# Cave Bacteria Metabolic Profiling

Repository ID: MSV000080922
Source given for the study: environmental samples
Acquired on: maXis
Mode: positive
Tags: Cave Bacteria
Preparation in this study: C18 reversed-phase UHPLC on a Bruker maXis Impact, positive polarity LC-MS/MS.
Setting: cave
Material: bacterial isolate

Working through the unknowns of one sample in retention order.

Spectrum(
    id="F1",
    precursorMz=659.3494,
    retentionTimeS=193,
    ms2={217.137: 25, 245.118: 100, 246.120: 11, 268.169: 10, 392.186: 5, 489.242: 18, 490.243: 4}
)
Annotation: Likely CC(NC(=O)C(N)C(C)C)C(=O)N1CCCC1C(=O)NC(Cc1ccccc1)C(=O)N1CCCC1C(=O)NC(CCC(=O)O)C(=O)O or a close isomer (C32H46N6O9, [M+H]+).
Structure candidates for C32H46N6O9 [M+H]+, most likely first: 0.80 CC(NC(=O)C(N)C(C)C)C(=O)N1CCCC1C(=O)NC(Cc1ccccc1)C(=O)N1CCCC1C(=O)NC(CCC(=O)O)C(=O)O | 0.20 something else
Peaks: m/z 268.169 C18H22NO+

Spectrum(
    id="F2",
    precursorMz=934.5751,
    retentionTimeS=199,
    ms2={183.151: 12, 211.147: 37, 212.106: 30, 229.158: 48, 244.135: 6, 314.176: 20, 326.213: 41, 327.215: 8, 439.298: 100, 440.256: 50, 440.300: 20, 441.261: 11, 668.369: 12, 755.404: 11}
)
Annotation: [2M+NH4]+ of C20H42O11; best candidate, uncertain: decaethylene glycol, OCCOCCOCCOCCOCCOCCOCCOCCOCCOCCO. Another ion of the same compound would help confirm this.
Peaks: m/z 211.147 C16H19+ | m/z 212.106 C14H14NO+ | m/z 229.158 C16H21O+ | m/z 244.135 C15H18NO2+ | m/z 314.176 C19H24NO3+ | m/z 326.213 C21H28NO2+ | m/z 439.298 C32H39O+

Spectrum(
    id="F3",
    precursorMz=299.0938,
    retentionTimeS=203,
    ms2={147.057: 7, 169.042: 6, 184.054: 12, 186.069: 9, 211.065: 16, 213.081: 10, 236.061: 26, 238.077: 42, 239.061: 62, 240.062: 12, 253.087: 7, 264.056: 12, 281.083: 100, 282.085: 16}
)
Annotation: Mass differences fit H2O to 281.083, H2O + NH3 to 264.056.

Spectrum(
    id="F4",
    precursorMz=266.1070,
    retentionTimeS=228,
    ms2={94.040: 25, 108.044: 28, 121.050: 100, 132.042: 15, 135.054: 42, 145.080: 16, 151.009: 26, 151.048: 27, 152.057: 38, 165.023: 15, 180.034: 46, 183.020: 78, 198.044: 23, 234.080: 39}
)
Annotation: Likely formula C11H15N5OS ([M+H]+, ion C11H16N5OS+).
Structure candidates for C11H15N5OS [M+H]+, most likely first: 0.20 CC(C)=CCNc1nc(S(C)=O)nc2nc[nH]c12 (in silico) | 0.80 something else
Peaks: m/z 94.040 C4H4N3+ loss of C7H12N2OS | m/z 108.044 C6H6NO+ loss of C5H10N4S | m/z 121.050 C5H5N4+ loss of C6H11NOS | m/z 135.054 C7H7N2O+ loss of C4H9N3S | m/z 145.080 C6H13N2S+ loss of C5H3N3O | m/z 152.057 C5H6N5O+ loss of C6H10S | m/z 165.023 C6H5N4S+ loss of C5H11NO | m/z 180.034 C6H6N5S+ loss of C5H10O | m/z 198.044 C6H8N5OS+ loss of C5H8 | m/z 234.080 C10H12N5S+ loss of CH4O

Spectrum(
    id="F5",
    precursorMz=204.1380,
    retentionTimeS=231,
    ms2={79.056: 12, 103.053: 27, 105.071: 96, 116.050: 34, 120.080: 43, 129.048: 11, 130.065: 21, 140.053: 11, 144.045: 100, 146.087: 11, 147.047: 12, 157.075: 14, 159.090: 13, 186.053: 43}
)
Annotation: Likely formula C13H17NO ([M+H]+, ion C13H18NO+). Much of the strong signal is not assigned to this ion.

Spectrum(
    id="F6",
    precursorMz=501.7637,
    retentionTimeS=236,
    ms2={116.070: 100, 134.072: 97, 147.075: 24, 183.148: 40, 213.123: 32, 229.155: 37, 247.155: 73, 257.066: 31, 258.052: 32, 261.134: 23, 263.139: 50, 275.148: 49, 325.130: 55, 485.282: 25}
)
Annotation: By mass alone: 116.070 C5H10NO2+.

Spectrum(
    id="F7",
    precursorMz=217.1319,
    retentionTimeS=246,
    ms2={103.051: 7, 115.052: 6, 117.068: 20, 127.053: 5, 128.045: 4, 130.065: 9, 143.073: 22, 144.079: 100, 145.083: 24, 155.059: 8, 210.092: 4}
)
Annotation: Tentatively C3:0 Tryptamine, CCC(=O)NCCc1c[nH]c2ccccc12 or a related isomer (C13H16N2O, [M+H]+).
Structure candidates for C13H16N2O [M+H]+, most likely first: 0.18 C3:0 Tryptamine, CCC(=O)NCCc1c[nH]c2ccccc12 | 0.12 1-[2-(1H-indol-3-yl)ethylamino]propan-2-one, CC(=O)CNCCc1c[nH]c2ccccc12 | 0.04 Nb-Acetyl-Nb-methyltryptamine, CC(=O)N(C)CCc1c[nH]c2ccccc12 | 0.66 something else
Peaks: m/z 127.053 C10H7+ loss of C3H10N2O | m/z 130.065 C9H8N+ loss of C4H9NO | m/z 144.079 C10H10N+ loss of C3H7NO | m/z 155.059 C10H7N2+ loss of C3H10O

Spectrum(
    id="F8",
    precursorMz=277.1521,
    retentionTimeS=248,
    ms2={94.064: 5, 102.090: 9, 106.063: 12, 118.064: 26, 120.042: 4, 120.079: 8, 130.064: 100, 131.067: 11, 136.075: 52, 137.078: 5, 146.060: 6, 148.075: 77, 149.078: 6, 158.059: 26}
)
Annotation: Likely formula C15H20N2O3 ([M+H]+, ion C15H21N2O3+).
Peaks: m/z 94.064 C6H8N+ loss of C9H13NO3 | m/z 102.090 C5H12NO+ loss of C10H9NO2 | m/z 118.064 C8H8N+ loss of C7H13NO3 | m/z 120.079 C8H10N+ loss of C7H11NO3 | m/z 130.064 C9H8N+ loss of C6H13NO3 | m/z 136.075 C8H10NO+ loss of C7H11NO2 | m/z 146.060 C9H8NO+ loss of C6H13NO2 | m/z 148.075 C9H10NO+ loss of C6H11NO2 | m/z 158.059 C10H8NO+ loss of C5H13NO2

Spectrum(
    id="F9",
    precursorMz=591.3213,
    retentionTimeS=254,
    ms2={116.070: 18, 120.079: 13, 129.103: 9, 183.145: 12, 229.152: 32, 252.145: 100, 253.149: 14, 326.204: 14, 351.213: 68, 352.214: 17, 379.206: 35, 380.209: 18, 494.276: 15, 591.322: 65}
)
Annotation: Ion formula probably C31H44N4NaO6+. Another ion of the same compound would help confirm this.
Peaks: m/z 116.070 C5H10NO2+ | m/z 129.103 C6H13N2O+ | m/z 183.145 C8H20N2NaO+ | m/z 326.204 C14H29N3NaO4+

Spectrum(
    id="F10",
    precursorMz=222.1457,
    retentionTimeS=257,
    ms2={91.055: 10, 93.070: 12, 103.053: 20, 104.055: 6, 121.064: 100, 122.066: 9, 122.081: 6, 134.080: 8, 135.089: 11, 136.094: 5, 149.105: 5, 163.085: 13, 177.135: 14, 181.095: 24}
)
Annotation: By mass alone: 134.080 C5H12NO3+, 122.081 C4H12NO3+.

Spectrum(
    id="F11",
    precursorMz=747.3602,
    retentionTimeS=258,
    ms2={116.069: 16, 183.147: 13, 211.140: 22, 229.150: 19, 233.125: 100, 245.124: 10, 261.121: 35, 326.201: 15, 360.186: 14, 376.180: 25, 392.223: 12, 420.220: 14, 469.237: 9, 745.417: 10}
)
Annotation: By mass alone: 116.069 C5H10NO2+.

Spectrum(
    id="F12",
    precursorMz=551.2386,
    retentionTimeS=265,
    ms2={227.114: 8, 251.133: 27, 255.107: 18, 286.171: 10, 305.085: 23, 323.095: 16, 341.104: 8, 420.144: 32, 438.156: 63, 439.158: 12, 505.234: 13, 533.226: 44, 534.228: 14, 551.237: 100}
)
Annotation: Mass differences fit H2O to 533.226, CH2O2 to 505.234. Formula candidates: C23H40N2O11P+ (100% of fragment height).

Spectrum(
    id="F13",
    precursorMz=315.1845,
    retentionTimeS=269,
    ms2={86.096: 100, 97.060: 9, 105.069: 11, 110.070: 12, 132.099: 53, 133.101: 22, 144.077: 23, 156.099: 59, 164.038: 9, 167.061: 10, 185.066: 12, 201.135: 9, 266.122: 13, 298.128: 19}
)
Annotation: By mass alone: 86.096 C5H12N+.

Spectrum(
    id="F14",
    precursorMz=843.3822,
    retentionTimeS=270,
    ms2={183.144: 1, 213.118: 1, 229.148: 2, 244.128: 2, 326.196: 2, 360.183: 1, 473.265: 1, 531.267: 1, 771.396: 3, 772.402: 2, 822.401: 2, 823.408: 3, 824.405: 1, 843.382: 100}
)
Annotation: Not annotated.

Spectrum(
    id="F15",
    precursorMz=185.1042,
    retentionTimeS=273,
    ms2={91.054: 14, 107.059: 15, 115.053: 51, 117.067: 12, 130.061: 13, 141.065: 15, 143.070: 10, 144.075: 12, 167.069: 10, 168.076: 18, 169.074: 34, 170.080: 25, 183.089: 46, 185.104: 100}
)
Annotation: Mass differences fit NH3 to 168.076, C6H6 to 107.059.

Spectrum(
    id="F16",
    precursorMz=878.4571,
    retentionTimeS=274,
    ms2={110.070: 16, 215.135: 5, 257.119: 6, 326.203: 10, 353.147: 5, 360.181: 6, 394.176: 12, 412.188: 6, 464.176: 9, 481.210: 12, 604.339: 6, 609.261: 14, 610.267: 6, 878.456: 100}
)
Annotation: No confident match or formula.

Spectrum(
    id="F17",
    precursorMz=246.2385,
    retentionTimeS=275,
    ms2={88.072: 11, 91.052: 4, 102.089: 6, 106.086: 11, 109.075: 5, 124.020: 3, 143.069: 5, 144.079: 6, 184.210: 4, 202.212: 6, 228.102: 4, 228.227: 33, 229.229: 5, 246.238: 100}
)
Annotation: Mass differences fit H2O to 228.227.

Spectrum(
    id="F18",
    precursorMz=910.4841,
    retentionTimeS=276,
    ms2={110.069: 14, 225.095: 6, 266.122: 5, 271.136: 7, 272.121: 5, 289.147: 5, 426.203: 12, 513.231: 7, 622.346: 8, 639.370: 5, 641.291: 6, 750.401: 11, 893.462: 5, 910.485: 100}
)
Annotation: Mass differences fit NH3 to 893.462.

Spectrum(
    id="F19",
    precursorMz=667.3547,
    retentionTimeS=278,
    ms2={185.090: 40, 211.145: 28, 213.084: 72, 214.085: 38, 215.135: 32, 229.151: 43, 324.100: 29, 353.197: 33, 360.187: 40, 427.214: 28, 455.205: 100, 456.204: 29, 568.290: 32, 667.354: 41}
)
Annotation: Unknown.

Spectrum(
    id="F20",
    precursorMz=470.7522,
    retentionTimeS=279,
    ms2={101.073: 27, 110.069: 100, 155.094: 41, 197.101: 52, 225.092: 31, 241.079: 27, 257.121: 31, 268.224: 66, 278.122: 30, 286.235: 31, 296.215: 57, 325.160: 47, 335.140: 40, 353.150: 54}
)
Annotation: By mass alone: 101.073 C4H9N2O+.

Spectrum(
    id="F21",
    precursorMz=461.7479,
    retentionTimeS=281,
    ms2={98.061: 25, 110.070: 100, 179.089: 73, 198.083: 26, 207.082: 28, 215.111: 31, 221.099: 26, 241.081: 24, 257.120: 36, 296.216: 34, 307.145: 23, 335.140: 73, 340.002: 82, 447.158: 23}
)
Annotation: No confident match or formula.

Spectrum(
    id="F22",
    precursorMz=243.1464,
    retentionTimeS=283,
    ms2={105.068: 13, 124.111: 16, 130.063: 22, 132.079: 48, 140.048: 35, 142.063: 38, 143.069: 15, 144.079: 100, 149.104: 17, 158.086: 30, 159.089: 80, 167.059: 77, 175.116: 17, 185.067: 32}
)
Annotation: Ion formula probably C15H19N2O+. This scan alone may not settle the call. Much of the strong signal is not assigned to this ion.

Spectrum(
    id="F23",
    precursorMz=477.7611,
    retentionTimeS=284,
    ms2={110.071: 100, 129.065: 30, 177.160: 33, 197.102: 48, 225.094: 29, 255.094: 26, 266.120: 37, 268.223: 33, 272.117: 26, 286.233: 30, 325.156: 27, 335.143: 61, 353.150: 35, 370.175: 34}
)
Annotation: No confident match or formula.

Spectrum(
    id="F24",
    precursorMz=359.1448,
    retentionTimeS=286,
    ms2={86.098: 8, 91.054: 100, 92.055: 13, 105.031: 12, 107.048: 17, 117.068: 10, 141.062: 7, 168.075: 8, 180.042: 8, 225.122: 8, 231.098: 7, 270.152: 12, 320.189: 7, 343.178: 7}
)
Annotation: Likely formula C20H22O6 ([M+H]+, ion C20H23O6+). This scan alone may not settle the call.
Structure candidates for C20H22O6 [M+H]+, most likely first: 0.29 OCC1OC(c2ccccc2)OC2C(CO)OC(c3ccccc3)OC12 | 0.22 OCC(O)C1OC(c2ccccc2)OC2COC(c3ccccc3)OC21 | 0.03 OC1C(OCc2ccccc2)OC2COC(c3ccccc3)OC2C1O | 0.46 something else
Peaks: m/z 91.054 C7H7+ | m/z 107.048 C7H7O+

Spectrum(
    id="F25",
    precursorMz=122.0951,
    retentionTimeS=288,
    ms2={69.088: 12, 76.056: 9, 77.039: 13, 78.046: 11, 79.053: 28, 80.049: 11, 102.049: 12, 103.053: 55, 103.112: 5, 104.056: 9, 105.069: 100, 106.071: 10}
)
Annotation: Mass differences fit NH3 to 105.069, C3H6 to 80.049. Formula candidates: C8H12N+ (50% of fragment height). If right, neutral C8H11N, [M+H]+. Under C8H12N+: main product ions: 105.069 C8H9+, 80.049 C5H6N+, 79.053 C6H7+, 77.039 C6H5+. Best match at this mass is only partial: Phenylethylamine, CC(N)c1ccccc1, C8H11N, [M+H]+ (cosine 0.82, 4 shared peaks).

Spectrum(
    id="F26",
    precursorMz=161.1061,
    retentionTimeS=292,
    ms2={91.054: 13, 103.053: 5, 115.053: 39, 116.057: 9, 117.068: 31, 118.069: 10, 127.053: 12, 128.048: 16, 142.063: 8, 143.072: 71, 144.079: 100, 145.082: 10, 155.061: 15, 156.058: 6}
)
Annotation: Likely Tryptamine, NCCc1c[nH]c2ccccc12 (C10H12N2, [M+H]+). This scan alone may not settle the call.
Structure candidates for C10H12N2 [M+H]+, most likely first: 0.78 Tryptamine, NCCc1c[nH]c2ccccc12 | 0.22 something else
Peaks: m/z 91.054 C7H7+ loss of C3H6N2 | m/z 103.053 C8H7+ loss of C2H6N2 | m/z 115.053 C9H7+ loss of CH6N2 | m/z 117.068 C9H9+ loss of CH4N2 | m/z 144.079 C10H10N+ loss of NH3

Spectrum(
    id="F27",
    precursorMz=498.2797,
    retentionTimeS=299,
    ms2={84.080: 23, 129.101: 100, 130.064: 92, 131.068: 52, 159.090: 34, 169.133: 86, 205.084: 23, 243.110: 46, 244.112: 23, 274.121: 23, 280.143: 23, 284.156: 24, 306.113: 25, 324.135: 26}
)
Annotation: By mass alone: 84.080 C5H10N+.

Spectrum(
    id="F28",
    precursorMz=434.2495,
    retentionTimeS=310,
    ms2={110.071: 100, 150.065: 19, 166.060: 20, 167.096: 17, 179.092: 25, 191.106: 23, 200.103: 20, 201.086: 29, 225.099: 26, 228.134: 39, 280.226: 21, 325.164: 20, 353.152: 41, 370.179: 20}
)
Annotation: No confident match or formula.

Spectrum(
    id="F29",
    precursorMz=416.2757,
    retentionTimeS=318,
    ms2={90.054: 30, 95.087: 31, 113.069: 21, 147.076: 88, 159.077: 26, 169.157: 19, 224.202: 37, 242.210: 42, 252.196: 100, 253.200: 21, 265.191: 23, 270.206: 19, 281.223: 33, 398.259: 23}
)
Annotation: By mass alone: 95.087 C7H11+, 90.054 C3H8NO2+. Formula candidates: C20H38N3O6+ (91% of fragment height).
